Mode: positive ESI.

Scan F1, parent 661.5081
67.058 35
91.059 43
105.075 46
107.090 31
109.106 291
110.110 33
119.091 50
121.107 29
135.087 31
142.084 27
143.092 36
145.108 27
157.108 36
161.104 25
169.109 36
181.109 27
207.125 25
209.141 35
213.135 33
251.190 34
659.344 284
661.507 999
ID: Small ions: 169.109 C7H13N4O+, 157.108 C6H13N4O+. RT = 19.6 min

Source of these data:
Species: Pseudo-nitzschia multistriata
Mass spectrometer: Bruker Daltonics maXis series
Sample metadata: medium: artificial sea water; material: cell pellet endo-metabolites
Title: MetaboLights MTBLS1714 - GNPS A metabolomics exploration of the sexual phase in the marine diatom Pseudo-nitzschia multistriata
